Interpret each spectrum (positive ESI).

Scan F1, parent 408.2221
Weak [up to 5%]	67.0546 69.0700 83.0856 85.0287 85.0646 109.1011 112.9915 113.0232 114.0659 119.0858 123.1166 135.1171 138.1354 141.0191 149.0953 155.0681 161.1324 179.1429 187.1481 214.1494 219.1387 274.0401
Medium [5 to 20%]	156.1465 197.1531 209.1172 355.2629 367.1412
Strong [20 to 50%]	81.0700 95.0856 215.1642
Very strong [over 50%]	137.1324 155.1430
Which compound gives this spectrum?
Likely formula C18H30O9 ([M+NH4]+, ion C18H34NO9+). Confidence 0.82. Retention 267 s.
Peak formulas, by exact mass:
- 81.0700 C6H9+
- 95.0856 C7H11+
- 137.1324 C10H17+
- 155.1430 C10H19O+
- 179.1429 C12H19O+
- 197.1531 C12H21O2+
- 209.1172 C12H17O3+
- 215.1642 C12H23O3+

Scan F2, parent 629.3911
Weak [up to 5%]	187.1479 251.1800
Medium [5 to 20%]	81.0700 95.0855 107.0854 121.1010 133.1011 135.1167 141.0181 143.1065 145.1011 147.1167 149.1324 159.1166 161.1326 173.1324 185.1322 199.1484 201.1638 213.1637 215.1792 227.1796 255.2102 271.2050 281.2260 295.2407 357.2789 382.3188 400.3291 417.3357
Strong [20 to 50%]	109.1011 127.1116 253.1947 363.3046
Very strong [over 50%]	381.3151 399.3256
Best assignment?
Likely formula C33H56O11 ([M+H]+, ion C33H57O11+). Likely class: Steroids and steroid derivatives. Confidence 0.93. Retention 273 s.
Peak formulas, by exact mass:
- 81.0700 C6H9+
- 95.0855 C7H11+
- 107.0854 C8H11+
- 109.1011 C8H13+
- 121.1010 C9H13+
- 127.1116 C8H15O+
- 133.1011 C10H13+
- 135.1167 C10H15+
- 141.0181 C6H5O4+
- 143.1065 C8H15O2+
- 145.1011 C11H13+
- 147.1167 C11H15+
- 149.1324 C11H17+
- 159.1166 C12H15+
- 161.1326 C12H17+
- 173.1324 C13H17+
- 185.1322 C14H17+
- 187.1479 C14H19+
- 199.1484 C15H19+
- 201.1638 C15H21+
- 213.1637 C16H21+
- 215.1792 C16H23+
- 227.1796 C17H23+
- 251.1800 C19H23+
- 253.1947 C19H25+
- 255.2102 C19H27+
- 271.2050 C19H27O+
- 281.2260 C21H29+
- 295.2407 C22H31+
- 357.2789 C24H37O2+
- 399.3256 C27H43O2+
- 417.3357 C27H45O3+

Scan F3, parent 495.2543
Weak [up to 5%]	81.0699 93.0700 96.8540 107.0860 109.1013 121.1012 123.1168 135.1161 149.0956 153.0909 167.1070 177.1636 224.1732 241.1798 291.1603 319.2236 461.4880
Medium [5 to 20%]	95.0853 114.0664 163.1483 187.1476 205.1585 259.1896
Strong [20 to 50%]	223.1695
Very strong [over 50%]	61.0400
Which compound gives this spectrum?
Fragments with one fitting formula: 163.1483 C12H19+, 95.0853 C7H11+. Retention 272 s.

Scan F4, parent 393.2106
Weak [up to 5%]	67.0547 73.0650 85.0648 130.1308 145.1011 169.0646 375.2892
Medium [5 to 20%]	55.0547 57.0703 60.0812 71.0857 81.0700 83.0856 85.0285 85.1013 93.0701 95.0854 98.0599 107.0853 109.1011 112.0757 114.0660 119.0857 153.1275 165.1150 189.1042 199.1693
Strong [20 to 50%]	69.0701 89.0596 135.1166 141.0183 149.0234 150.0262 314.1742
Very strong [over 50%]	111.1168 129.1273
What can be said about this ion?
Likely formula C18H32O9 ([M+H]+, ion C18H33O9+). This scan alone may not settle the call. Confidence 0.82. Retention 265 s.
Peak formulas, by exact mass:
- 55.0547 C4H7+
- 57.0703 C4H9+
- 67.0547 C5H7+
- 69.0701 C5H9+
- 71.0857 C5H11+
- 73.0650 C4H9O+
- 81.0700 C6H9+
- 83.0856 C6H11+
- 85.0285 C4H5O2+
- 85.0648 C5H9O+
- 85.1013 C6H13+
- 89.0596 C4H9O2+
- 93.0701 C7H9+
- 95.0854 C7H11+
- 107.0853 C8H11+
- 109.1011 C8H13+
- 111.1168 C8H15+
- 119.0857 C9H11+
- 129.1273 C8H17O+
- 135.1166 C10H15+
- 141.0183 C6H5O4+
- 145.1011 C11H13+
- 149.0234 C8H5O3+
- 153.1275 C10H17O+
- 169.0646 C12H9O+
- 199.1693 C12H23O2+

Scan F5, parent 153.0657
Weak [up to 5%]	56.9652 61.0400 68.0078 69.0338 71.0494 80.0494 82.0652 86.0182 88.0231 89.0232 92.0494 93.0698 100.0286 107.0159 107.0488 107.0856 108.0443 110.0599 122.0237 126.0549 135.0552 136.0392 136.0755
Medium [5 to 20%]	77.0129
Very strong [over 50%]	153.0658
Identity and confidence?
Likely N1-Methyl-2-pyridone-5-carboxamide, Cn1cc(C(N)=O)ccc1=O (C7H8N2O2, [M+H]+). Confidence 0.86. Retention 271 s.
Peak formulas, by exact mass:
- 69.0338 C4H5O+ (loss of C3H4N2O)
- 71.0494 C4H7O+ (loss of C3H2N2O)
- 77.0129 C4HN2+ (loss of C3H8O2)
- 80.0494 C5H6N+ (loss of C2H3NO2)
- 82.0652 C5H8N+ (loss of C2HNO2)
- 92.0494 C6H6N+ (loss of CH3NO2)
- 108.0443 C6H6NO+ (loss of CH3NO)
- 110.0599 C6H8NO+ (loss of HNCO)
- 122.0237 C6H4NO2+ (loss of CH5N)
- 126.0549 C6H8NO2+ (loss of HCN)
- 135.0552 C7H7N2O+ (loss of H2O)
- 136.0392 C7H6NO2+ (loss of NH3)
- 153.0658 C7H9N2O2+ (precursor)
Possible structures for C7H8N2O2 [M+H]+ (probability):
- 0.86 N1-Methyl-2-pyridone-5-carboxamide, Cn1cc(C(N)=O)ccc1=O
- 0.14 not listed

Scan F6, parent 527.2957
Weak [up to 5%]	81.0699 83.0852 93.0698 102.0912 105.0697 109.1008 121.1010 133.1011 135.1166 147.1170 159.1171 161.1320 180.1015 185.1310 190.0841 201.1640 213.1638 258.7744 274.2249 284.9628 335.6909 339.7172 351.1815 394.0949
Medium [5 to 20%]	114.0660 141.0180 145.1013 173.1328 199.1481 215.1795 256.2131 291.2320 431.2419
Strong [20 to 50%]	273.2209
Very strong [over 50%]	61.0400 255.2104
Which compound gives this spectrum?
Fragments with one fitting formula: 173.1328 C13H17+, 145.1013 C11H13+, 114.0660 C4H8N3O+. Candidate ion formulas, none certain: C26H43N2O9+ 0.45. Retention 273 s.

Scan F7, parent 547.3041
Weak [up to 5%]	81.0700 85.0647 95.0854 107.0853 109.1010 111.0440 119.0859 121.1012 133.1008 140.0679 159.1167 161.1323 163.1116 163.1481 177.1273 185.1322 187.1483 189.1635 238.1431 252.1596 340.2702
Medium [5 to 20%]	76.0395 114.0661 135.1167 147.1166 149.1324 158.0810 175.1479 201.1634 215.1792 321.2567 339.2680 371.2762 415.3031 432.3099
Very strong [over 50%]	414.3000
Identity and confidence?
The ion is C26H47N2O8S+. Retention 271 s.

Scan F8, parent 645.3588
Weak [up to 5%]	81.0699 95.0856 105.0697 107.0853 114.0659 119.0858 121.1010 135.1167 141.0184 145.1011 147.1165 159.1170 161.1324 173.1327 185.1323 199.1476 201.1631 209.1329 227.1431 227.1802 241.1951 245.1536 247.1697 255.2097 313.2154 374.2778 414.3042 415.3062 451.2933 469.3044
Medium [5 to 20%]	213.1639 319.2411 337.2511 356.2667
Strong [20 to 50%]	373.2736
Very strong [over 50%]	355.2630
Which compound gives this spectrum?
Candidate ion formulas, none certain: C31H53N2O12+ 0.17. Retention 272 s.

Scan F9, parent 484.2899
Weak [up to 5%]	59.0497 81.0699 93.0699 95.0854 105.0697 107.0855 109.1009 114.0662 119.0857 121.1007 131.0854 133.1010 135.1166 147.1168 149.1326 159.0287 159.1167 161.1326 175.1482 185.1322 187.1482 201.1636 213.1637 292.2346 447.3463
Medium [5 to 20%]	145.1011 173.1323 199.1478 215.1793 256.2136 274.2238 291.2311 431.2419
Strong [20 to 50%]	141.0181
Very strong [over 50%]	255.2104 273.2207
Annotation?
Likely Androsterone glucuronide, CC12CCC3C(CCC4CC(OC5OC(C(=O)O)C(O)C(O)C5O)CCC43C)C1CCC2=O or a close isomer (C25H38O8, [M+NH4]+). Likely class: Steroids and steroid derivatives. Confidence 0.75. Retention 273 s.
Peak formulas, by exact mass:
- 135.1166 C10H15+
- 141.0181 C6H5O4+
- 145.1011 C11H13+
- 147.1168 C11H15+
- 159.1167 C12H15+
- 173.1323 C13H17+
- 199.1478 C15H19+
- 215.1793 C16H23+
- 255.2104 C19H27+
- 273.2207 C19H29O+
- 291.2311 C19H31O2+
- 431.2419 C25H35O6+ (loss of 2 H2O + NH3)
Possible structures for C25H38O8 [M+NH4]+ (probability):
- 0.75 Androsterone glucuronide, CC12CCC3C(CCC4CC(OC5OC(C(=O)O)C(O)C(O)C5O)CCC43C)C1CCC2=O
- 0.05 5alpha-dihydrotestosterone 17-O-(beta-glucuronate), CC12CCC(=O)CC1CCC1C2CCC2(C)C(OC3OC(C(=O)O)C(O)C(O)C3O)CCC12
- 0.20 not listed

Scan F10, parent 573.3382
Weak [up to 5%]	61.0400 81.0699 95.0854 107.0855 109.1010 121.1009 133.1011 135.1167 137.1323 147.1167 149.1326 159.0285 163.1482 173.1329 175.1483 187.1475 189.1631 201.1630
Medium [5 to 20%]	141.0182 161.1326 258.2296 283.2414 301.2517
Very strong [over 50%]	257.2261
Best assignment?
Fragments with one fitting formula: 161.1326 C12H17+. Candidate ion formulas, none certain: C28H49N2O10+ 0.43. Retention 270 s.

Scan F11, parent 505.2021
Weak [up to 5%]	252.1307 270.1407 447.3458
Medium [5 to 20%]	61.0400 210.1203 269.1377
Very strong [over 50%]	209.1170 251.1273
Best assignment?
Candidate ion formulas, none certain: C21H33N2O12+ 0.72. Under C21H33N2O12+: main product ions: 269.1377 C14H21O5+, 251.1273 C14H19O4+, 209.1170 C12H17O3+. Retention 268 s.

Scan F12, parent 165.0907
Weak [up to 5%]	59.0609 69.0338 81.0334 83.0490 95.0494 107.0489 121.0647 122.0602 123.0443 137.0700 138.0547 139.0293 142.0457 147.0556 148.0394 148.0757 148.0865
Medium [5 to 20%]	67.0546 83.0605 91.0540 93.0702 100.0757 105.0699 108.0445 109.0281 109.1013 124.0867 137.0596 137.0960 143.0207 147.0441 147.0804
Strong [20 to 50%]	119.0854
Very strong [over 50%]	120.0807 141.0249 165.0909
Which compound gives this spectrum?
Losses from the precursor: H2O to 147.0804, C2H4 to 137.0596, CH2O2 to 119.0854, C2H4O2 to 105.0699. Fragments with one fitting formula: 137.0960 C9H13O+, 124.0867 C6H10N3+, 120.0807 C8H10N+, 119.0854 C9H11+, 109.1013 C8H13+, 109.0281 C6H5O2+, 108.0445 C6H6NO+, 105.0699 C8H9+, 93.0702 C7H9+, 91.0540 C7H7+, 67.0546 C5H7+. Commonly read as 120.0807 (phenylalanine immonium), though other structures fit. Retention 266 s.

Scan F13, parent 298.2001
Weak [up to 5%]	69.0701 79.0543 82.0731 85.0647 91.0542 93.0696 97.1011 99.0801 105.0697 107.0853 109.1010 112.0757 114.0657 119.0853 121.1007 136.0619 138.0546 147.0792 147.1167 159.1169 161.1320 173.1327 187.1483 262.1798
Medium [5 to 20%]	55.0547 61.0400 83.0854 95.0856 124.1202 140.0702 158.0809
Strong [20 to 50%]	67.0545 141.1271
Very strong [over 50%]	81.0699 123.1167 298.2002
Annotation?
Fragments with one fitting formula: 158.0809 C7H12NO3+, 141.1271 C9H17O+, 123.1167 C9H15+, 95.0856 C7H11+, 83.0854 C6H11+, 81.0699 C6H9+, 67.0545 C5H7+, 55.0547 C4H7+. Candidate ion formulas, none certain: C16H28NO4+ 0.49. Retention 266 s.

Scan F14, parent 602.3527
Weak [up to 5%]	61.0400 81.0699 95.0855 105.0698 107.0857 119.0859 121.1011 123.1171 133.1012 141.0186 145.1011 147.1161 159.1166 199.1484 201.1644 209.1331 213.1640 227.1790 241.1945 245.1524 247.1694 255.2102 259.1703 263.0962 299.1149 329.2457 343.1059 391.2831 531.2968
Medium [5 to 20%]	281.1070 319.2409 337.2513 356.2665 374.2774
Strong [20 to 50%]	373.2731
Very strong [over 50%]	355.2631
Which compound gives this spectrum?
The ion is C30H52NO11+. Some main peaks are unassigned, so the spectrum may be mixed. Retention 268 s.

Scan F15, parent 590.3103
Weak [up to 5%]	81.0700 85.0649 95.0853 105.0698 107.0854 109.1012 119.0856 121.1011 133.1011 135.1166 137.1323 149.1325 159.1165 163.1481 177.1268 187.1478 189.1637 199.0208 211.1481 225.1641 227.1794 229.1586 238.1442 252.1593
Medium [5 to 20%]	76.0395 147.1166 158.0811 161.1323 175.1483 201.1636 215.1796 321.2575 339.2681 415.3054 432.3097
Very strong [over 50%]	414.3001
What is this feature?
Fragments with one fitting formula: 161.1323 C12H17+, 158.0811 C7H12NO3+, 147.1166 C11H15+, 76.0395 C2H6NO2+. Candidate ion formulas, none certain: C27H48N3O9S+ 0.39; C28H49NO10P+ 0.08. Retention 271 s.

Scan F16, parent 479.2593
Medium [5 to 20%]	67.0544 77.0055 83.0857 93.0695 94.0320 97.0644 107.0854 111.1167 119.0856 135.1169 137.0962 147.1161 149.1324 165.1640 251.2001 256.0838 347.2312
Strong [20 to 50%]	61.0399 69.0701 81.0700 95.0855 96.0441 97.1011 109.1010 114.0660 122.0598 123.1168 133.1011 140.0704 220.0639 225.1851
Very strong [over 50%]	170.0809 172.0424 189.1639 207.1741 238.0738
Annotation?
Fragments with one fitting formula: 170.0809 C8H12NO3+, 165.1640 C12H21+, 149.1324 C11H17+, 147.1161 C11H15+, 140.0704 C7H10NO2+, 137.0962 C9H13O+, 135.1169 C10H15+, 133.1011 C10H13+, 123.1168 C9H15+, 122.0598 C7H8NO+, 119.0856 C9H11+, 114.0660 C4H8N3O+, 111.1167 C8H15+, 109.1010 C8H13+, 107.0854 C8H11+, 97.1011 C7H13+, 96.0441 C5H6NO+, 95.0855 C7H11+, 93.0695 C7H9+, 83.0857 C6H11+, 81.0700 C6H9+, 69.0701 C5H9+, 67.0544 C5H7+. Retention 266 s.

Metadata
Organism: Homo sapiens
Mass spectrometer: Q Exactive
Preparation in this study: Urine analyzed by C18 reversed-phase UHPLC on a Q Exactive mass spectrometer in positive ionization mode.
Sample metadata: method: C18 RP-UHPLC positive mode, Q Exactive; clinical group: type 1 diabetes; material: urine
Study: SEED Grants - - Urine
